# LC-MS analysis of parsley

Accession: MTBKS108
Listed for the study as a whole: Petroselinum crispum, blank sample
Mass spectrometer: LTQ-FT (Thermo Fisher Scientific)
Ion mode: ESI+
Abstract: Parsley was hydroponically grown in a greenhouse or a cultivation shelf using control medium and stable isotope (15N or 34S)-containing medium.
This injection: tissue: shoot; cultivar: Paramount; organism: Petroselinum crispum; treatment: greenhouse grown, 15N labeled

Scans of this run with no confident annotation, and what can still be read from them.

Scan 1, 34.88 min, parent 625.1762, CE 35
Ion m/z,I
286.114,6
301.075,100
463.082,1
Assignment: Ion formula C28H33O16+; adduct and structure open.

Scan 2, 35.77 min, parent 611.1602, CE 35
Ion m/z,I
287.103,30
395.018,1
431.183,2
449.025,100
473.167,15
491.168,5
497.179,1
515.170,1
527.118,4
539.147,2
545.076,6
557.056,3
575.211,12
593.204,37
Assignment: Tentative composition C27H31O16+. A better scan would help confirm this. Much of the strong signal is not assigned to this ion.

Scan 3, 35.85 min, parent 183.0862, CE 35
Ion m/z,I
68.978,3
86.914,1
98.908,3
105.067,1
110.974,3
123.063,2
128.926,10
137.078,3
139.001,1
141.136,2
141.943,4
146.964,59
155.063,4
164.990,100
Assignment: Tentative composition C6H15O6+. A better scan would help confirm this. Much of the strong signal is not assigned to this ion.

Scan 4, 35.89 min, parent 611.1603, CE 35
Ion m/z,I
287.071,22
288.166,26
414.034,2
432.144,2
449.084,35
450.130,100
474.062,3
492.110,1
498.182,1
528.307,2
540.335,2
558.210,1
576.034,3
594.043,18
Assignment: Ion formula C27H31O16+; adduct and structure open. A better scan would help confirm this.
Peak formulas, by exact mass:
- 287.071: C19H11O3+
- 450.130: C25H22O8+•

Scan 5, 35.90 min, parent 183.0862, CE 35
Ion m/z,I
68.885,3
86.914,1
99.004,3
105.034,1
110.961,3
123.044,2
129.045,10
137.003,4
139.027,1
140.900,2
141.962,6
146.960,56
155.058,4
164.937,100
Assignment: Tentative composition C6H15O6+. A better scan would help confirm this. Much of the strong signal is not assigned to this ion.

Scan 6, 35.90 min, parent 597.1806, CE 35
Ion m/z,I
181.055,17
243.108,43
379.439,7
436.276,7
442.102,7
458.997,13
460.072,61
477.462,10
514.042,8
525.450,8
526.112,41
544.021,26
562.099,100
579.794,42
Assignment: Tentative composition C27H33O15+. Much of the strong signal is not assigned to this ion.

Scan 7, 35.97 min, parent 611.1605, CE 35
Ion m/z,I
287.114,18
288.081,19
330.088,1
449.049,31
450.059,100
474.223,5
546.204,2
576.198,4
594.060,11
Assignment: Tentative composition C27H31O16+. A better scan would help confirm this. Much of the strong signal is not assigned to this ion.

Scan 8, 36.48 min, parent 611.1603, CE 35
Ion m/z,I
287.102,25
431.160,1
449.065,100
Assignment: Ion formula C27H31O16+; adduct and structure open. A better scan would help confirm this. Much of the strong signal is not assigned to this ion.

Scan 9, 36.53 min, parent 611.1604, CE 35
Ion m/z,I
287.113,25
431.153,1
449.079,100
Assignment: Ion formula C27H31O16+; adduct and structure open. A better scan would help confirm this. Much of the strong signal is not assigned to this ion.

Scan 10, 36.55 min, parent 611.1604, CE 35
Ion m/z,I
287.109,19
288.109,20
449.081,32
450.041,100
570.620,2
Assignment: Ion formula C27H31O16+; adduct and structure open. A better scan would help confirm this.
Peak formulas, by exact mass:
- 450.041: C19H14O13+•

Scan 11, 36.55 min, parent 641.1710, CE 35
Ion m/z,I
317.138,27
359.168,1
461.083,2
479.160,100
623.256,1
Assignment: Tentative composition C28H33O17+. A better scan would help confirm this.

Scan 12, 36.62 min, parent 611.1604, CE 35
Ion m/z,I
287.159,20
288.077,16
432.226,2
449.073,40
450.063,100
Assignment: Ion formula C27H31O16+; adduct and structure open. A better scan would help confirm this.
Peak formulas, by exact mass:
- 288.077: C19H12O3+•
- 449.073: C20H17O12+
- 450.063: C16H18O15+•

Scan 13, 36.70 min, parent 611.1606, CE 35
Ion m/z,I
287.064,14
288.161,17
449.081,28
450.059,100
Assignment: Ion formula C27H31O16+; adduct and structure open. A better scan would help confirm this. Much of the strong signal is not assigned to this ion.

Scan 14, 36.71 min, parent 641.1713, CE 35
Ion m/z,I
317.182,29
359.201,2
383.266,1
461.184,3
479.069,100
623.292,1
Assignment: Tentative composition C28H33O17+. A better scan would help confirm this.

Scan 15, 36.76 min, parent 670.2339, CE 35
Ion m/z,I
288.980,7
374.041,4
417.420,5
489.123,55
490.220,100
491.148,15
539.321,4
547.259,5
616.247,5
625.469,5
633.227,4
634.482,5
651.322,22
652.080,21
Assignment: Tentative composition C30H40NO16+.
Peak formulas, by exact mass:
- 489.123: C20H25O14+
- 490.220: C26H34O9+•

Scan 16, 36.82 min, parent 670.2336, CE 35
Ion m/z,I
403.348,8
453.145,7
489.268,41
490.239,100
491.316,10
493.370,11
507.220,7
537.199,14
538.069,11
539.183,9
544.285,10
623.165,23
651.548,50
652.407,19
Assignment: Tentative composition C30H40NO16+. A better scan would help confirm this.

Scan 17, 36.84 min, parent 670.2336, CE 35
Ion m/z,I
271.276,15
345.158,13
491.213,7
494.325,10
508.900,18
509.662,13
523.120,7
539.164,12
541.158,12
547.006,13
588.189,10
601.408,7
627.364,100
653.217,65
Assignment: Tentative composition C30H40NO16+. A better scan would help confirm this. Much of the strong signal is not assigned to this ion.

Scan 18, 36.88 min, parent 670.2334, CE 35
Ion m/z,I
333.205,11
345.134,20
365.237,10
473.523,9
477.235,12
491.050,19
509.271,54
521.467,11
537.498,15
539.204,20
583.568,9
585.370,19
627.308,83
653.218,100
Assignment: Tentative composition C30H40NO16+. A better scan would help confirm this. Much of the strong signal is not assigned to this ion.

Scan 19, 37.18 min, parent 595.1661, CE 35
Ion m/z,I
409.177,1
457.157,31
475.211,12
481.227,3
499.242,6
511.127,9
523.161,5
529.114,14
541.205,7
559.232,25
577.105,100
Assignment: Ion formula C27H31O15+; adduct and structure open. A better scan would help confirm this. Much of the strong signal is not assigned to this ion.

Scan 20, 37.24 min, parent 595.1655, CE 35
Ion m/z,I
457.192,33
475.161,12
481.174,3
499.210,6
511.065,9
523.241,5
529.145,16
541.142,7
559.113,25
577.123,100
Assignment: Ion formula C27H31O15+; adduct and structure open. A better scan would help confirm this. Much of the strong signal is not assigned to this ion.

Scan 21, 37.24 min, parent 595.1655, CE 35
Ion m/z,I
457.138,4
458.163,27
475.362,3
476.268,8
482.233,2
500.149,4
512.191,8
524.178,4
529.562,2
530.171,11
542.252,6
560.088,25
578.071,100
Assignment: Tentative composition C27H31O15+. A better scan would help confirm this. Much of the strong signal is not assigned to this ion.

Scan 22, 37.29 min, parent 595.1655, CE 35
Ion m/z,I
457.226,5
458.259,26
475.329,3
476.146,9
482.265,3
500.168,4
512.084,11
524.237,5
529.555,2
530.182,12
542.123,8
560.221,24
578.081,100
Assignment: Tentative composition C27H31O15+. A better scan would help confirm this. Much of the strong signal is not assigned to this ion.

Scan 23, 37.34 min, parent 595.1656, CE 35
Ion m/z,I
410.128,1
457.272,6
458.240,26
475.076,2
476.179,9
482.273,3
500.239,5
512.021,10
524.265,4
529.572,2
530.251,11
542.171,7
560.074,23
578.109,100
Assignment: Tentative composition C27H31O15+. Much of the strong signal is not assigned to this ion.

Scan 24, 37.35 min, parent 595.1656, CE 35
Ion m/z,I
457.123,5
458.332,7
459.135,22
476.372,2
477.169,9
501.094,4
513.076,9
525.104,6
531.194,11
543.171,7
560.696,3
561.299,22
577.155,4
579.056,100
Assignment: Tentative composition C27H31O15+. Much of the strong signal is not assigned to this ion.

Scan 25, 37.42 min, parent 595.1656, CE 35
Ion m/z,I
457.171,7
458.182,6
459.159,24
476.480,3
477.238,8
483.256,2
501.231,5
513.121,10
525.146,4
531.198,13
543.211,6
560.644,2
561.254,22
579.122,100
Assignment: Tentative composition C27H31O15+. A better scan would help confirm this. Much of the strong signal is not assigned to this ion.

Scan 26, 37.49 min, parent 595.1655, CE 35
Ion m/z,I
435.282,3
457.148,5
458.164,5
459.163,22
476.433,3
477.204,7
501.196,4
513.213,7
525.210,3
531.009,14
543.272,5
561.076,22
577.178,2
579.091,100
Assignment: Tentative composition C27H31O15+. A better scan would help confirm this. Much of the strong signal is not assigned to this ion.

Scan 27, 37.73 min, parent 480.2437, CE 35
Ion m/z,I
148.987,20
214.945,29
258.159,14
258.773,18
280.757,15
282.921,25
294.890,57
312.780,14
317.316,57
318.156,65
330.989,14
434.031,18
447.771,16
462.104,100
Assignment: Tentative composition C21H38NO11+. A better scan would help confirm this. Much of the strong signal is not assigned to this ion.

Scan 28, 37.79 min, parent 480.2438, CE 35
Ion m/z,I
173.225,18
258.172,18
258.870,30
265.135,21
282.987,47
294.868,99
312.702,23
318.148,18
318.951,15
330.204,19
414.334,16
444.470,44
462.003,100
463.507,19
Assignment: Tentative composition C21H38NO11+. A better scan would help confirm this. Much of the strong signal is not assigned to this ion.

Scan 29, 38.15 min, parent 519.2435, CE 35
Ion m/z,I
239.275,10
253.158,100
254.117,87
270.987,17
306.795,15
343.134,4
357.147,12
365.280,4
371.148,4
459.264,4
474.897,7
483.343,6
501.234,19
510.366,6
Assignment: Losses from the precursor: H2O to 501.234. Formula candidates: C25H35N4O8+, score 0.10.
